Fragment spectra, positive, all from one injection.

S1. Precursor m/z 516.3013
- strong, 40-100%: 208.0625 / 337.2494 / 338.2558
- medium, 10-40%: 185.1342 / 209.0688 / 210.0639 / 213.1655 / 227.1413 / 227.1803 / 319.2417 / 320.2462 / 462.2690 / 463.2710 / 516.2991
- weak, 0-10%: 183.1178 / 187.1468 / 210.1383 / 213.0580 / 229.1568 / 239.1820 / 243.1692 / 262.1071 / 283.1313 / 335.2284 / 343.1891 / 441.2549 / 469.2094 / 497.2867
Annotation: The ion is C26H46NO7S+. This scan alone may not settle the call. RT = 4.4 min

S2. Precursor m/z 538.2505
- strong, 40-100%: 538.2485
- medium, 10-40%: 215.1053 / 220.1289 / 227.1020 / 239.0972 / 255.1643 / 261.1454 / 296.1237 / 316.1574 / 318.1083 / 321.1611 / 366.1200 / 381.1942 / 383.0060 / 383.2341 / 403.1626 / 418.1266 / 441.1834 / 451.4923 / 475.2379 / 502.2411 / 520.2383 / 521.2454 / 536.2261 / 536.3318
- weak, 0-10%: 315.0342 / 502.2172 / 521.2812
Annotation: Neutral losses: H2O to 520.2383. Candidate ion formulas, none certain: C30H34F2N3O4+ (66% of fragment height). RT = 4.8 min

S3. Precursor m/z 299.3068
- strong, 40-100%: 268.2637 [C17H34NO+]
- medium, 10-40%: 211.2077 / 241.1003 / 269.2612 / 282.2782 [C18H36NO+]
- weak, 0-10%: 190.0432 / 211.0774 / 255.0620 / 264.9322 / 265.0490 / 283.2828
Annotation: C18H39N2O+; most likely C18H38N2O as [M+H]+. No structure assigned. This scan alone may not settle the call. Confidence 0.73. RT = 5.9 min

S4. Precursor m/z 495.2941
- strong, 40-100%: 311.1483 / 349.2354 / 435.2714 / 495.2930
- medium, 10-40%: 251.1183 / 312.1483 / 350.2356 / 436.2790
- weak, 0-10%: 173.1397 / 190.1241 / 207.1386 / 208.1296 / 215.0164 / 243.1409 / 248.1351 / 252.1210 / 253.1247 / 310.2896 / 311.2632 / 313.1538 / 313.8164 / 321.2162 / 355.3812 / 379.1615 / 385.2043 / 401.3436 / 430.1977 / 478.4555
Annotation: Neutral losses: C2H4O2 to 435.2714, C6H10O4 to 349.2354. RT = 8.4 min

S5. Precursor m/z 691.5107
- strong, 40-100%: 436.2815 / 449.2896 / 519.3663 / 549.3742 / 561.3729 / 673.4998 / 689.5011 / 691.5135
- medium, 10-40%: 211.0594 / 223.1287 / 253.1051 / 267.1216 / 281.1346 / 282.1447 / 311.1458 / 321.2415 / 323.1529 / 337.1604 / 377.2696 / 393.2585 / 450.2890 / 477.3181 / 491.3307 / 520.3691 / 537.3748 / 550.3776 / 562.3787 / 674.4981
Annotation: Neutral losses: H2O to 673.4998. RT = 9.4 min

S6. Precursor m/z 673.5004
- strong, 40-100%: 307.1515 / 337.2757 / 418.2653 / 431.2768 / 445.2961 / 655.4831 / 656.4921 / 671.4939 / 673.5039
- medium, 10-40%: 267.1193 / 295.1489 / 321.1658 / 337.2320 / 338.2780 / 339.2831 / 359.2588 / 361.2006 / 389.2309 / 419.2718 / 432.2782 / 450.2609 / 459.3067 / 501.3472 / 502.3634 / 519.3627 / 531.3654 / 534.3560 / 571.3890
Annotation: Tentative composition C39H70NaO7+. Another ion of the same compound would help confirm this. RT = 10.1 min

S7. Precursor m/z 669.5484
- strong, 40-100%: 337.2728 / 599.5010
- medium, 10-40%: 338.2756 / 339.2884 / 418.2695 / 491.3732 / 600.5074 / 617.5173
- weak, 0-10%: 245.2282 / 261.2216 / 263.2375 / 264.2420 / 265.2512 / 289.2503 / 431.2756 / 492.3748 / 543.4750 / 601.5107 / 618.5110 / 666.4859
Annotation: Tentative composition C39H74NO7+. The selected precursor is its M+1 isotope peak. RT = 10.1 min

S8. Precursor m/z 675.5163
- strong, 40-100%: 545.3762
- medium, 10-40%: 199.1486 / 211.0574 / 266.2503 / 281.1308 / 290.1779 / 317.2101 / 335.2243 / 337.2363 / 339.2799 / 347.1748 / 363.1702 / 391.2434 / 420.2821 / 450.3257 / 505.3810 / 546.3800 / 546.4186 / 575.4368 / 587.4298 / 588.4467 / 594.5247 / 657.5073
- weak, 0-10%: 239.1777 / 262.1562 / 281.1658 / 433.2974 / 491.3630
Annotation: Tentative composition C39H72NaO7+. Another ion of the same compound would help confirm this. RT = 10.5 min

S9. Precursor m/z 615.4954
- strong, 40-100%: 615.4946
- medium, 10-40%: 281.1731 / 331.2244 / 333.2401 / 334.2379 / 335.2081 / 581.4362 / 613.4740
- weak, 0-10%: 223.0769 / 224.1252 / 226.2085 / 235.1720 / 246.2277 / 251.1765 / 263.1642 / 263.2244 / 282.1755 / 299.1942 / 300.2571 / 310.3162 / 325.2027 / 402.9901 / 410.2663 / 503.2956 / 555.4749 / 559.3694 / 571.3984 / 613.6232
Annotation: Tentative composition C37H68NaO5+. RT = 11.3 min

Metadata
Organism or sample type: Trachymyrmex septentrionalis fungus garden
Acquired on: maXis
Study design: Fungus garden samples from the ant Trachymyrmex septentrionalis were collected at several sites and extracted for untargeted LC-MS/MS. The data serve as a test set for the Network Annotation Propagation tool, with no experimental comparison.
Method: C18 reversed phase, ESI, maXis Q-TOF
Extract: dichloromethane/methanol
Material: fungus garden
Title: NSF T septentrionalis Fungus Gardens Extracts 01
